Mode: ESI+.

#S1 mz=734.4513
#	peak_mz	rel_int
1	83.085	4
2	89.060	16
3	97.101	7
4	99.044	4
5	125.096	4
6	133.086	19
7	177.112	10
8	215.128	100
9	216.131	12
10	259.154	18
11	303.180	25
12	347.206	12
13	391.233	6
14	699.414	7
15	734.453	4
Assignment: C33H68NO16+; most likely C33H64O16 as [M+NH4]+. No structure assigned. RT 682 s.
Peak assignments: m/z 734.453 C33H68NO16+ (precursor) | m/z 699.414 C33H63O15+ loss of H2O + NH3 | m/z 391.233 C19H35O8+ | m/z 347.206 C17H31O7+ | m/z 303.180 C15H27O6+ | m/z 259.154 C13H23O5+ | m/z 215.128 C11H19O4+ | m/z 177.112 C8H17O4+ | m/z 133.086 C6H13O3+ | m/z 125.096 C8H13O+ | m/z 97.101 C7H13+ | m/z 89.060 C4H9O2+

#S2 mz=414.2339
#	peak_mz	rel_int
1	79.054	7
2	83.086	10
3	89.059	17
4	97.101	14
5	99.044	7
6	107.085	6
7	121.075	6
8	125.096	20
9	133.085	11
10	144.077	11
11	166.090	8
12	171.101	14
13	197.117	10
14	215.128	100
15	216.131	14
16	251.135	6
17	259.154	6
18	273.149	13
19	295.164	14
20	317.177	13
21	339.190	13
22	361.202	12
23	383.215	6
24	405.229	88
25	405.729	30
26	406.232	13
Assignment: By mass alone: 121.075 C7H9N2+, 107.085 C8H11+, 97.101 C7H13+, 89.059 C4H9O2+, 83.086 C6H11+, 79.054 C6H7+. No confident formula. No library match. RT 691 s.

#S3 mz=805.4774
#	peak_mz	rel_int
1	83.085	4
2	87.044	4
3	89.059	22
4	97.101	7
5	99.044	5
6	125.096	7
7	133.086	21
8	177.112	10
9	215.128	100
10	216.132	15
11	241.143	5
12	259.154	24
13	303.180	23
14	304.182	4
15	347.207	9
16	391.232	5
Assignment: Best ion formula, uncertain: C37H73O18+. RT 691 s.
Peak assignments: m/z 391.232 C19H35O8+ | m/z 347.207 C17H31O7+ | m/z 303.180 C15H27O6+ | m/z 259.154 C13H23O5+ | m/z 241.143 C13H21O4+ | m/z 215.128 C11H19O4+ | m/z 177.112 C8H17O4+ | m/z 133.086 C6H13O3+ | m/z 125.096 C8H13O+ | m/z 99.044 C5H7O2+ | m/z 97.101 C7H13+ | m/z 89.059 C4H9O2+ | m/z 87.044 C4H7O2+ | m/z 83.085 C6H11+

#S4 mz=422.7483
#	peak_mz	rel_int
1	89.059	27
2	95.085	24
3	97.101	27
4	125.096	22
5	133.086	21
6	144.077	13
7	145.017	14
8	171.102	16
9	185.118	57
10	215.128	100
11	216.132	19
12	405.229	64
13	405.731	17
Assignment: By mass alone: 97.101 C7H13+, 95.085 C7H11+, 89.059 C4H9O2+. No confident formula. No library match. RT 693 s.

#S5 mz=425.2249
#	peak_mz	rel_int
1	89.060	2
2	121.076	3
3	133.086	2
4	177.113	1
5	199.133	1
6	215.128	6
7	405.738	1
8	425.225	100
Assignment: By mass alone: 121.076 C7H9N2+, 89.060 C4H9O2+. Candidate ion formulas, none certain: C16H33N4O9+ (score 0.13, explains 89%). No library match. RT 694 s.

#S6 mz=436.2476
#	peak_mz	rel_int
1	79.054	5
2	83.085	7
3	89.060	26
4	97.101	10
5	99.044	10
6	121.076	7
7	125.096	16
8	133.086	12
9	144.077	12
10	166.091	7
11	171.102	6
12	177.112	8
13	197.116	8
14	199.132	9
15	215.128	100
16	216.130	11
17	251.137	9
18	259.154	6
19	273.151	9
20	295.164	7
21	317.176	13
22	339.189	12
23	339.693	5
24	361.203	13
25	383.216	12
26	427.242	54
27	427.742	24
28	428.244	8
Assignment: By mass alone: 121.076 C7H9N2+, 97.101 C7H13+, 89.060 C4H9O2+, 83.085 C6H11+, 79.054 C6H7+. No confident formula. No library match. RT 696 s.

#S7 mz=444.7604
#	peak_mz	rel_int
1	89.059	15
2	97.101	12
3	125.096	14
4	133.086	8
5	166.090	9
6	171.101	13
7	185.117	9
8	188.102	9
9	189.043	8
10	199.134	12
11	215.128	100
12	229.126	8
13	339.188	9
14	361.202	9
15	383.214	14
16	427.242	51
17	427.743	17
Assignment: By mass alone: 97.101 C7H13+, 89.059 C4H9O2+. No confident formula. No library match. RT 696 s.

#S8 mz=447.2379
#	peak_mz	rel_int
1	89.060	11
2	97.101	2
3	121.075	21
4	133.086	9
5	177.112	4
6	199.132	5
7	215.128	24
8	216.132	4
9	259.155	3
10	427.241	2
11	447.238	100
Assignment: By mass alone: 97.101 C7H13+, 89.060 C4H9O2+. No confident formula. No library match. RT 699 s.

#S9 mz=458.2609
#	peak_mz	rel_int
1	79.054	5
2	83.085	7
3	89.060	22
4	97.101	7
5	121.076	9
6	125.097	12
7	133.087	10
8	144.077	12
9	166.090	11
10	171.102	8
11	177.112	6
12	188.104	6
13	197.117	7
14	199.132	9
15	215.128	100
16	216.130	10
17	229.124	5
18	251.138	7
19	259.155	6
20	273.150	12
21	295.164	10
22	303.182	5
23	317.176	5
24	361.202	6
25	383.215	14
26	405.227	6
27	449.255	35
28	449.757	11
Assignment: By mass alone: 133.087 C6H13O3+, 125.097 C8H13O+, 121.076 C7H9N2+, 97.101 C7H13+, 89.060 C4H9O2+, 83.085 C6H11+. No confident formula. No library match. RT 702 s.

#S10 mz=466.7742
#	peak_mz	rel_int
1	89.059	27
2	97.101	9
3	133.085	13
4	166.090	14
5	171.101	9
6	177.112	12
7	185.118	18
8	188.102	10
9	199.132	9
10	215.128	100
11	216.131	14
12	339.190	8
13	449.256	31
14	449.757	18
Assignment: By mass alone: 97.101 C7H13+, 89.059 C4H9O2+. No confident formula. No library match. RT 702 s.

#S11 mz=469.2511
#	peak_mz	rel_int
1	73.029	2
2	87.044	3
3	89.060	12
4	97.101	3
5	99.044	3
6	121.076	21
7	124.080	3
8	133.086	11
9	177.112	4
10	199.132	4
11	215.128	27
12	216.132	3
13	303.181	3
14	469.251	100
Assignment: By mass alone: 121.076 C7H9N2+, 97.101 C7H13+, 89.060 C4H9O2+, 87.044 C4H7O2+, 73.029 C3H5O2+. No confident formula. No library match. RT 704 s.

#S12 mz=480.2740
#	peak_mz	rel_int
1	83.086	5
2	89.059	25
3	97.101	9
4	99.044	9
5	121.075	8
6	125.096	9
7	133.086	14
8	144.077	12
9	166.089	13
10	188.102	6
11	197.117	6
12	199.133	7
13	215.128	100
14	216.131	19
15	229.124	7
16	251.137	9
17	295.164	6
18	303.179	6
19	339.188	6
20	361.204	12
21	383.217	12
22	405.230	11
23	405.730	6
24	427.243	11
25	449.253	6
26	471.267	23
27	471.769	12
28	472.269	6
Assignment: By mass alone: 97.101 C7H13+, 89.059 C4H9O2+, 83.086 C6H11+. No confident formula. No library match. RT 705 s.

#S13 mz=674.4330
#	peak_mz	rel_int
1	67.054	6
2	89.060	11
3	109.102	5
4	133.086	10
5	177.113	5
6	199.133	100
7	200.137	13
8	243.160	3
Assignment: C31H64NO14+; most likely C31H60O14 as [M+NH4]+. No structure assigned. RT 711 s.
Peak assignments: m/z 199.133 C11H19O3+ | m/z 177.113 C8H17O4+ | m/z 133.086 C6H13O3+ | m/z 109.102 C8H13+ | m/z 89.060 C4H9O2+ | m/z 67.054 C5H7+

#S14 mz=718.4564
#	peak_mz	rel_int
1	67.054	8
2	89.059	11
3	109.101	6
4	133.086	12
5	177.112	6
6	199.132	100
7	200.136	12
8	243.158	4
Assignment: C33H68NO15+; most likely C33H64O15 as [M+NH4]+. No structure assigned. RT 716 s.
Peak assignments: m/z 199.132 C11H19O3+ | m/z 177.112 C8H17O4+ | m/z 133.086 C6H13O3+ | m/z 109.101 C8H13+ | m/z 89.059 C4H9O2+ | m/z 67.054 C5H7+

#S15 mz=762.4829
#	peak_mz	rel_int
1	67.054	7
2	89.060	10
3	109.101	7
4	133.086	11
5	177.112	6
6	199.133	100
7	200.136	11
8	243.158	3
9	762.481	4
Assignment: Best ion formula, uncertain: C35H72NO16+. RT 721 s.
Peak assignments: m/z 762.481 C35H72NO16+ (precursor) | m/z 199.133 C11H19O3+ | m/z 177.112 C8H17O4+ | m/z 133.086 C6H13O3+ | m/z 109.101 C8H13+ | m/z 89.060 C4H9O2+ | m/z 67.054 C5H7+

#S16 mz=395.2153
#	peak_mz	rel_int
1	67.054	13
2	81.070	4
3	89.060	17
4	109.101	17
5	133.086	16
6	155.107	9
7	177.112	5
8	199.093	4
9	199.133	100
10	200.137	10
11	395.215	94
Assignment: By mass alone: 155.107 C9H15O2+, 109.101 C8H13+, 89.060 C4H9O2+, 67.054 C5H7+. No confident formula. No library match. RT 724 s.

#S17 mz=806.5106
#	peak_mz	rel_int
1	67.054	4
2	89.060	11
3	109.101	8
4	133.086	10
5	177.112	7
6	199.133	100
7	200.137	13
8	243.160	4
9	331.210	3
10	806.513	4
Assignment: By mass alone: 109.101 C8H13+, 89.060 C4H9O2+. No confident formula. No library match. RT 727 s.

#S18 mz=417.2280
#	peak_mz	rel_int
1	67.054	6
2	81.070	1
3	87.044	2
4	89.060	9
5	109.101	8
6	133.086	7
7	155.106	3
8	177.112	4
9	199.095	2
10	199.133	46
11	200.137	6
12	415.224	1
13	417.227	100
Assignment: Candidate ion formulas, none certain: C24H33O6+ (score 0.73, explains 83%). Under C24H33O6+: peaks explained: 199.133 C11H19O3+, 155.106 C9H15O2+, 109.101 C8H13+, 87.044 C4H7O2+, 67.054 C5H7+. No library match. RT 728 s.

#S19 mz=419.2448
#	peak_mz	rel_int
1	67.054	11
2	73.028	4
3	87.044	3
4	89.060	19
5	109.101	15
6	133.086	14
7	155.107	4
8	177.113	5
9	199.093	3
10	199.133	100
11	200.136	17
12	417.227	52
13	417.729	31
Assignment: By mass alone: 109.101 C8H13+, 89.060 C4H9O2+, 67.054 C5H7+. No confident formula. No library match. RT 730 s.

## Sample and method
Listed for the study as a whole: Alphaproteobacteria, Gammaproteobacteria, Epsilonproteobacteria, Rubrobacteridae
Mass spectrometer: maXis
Preparation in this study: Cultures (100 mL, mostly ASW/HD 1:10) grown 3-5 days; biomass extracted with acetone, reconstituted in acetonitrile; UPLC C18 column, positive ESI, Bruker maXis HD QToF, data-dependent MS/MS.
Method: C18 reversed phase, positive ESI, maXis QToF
Material: bacterial cells
Extract: acetone extract of biomass
Data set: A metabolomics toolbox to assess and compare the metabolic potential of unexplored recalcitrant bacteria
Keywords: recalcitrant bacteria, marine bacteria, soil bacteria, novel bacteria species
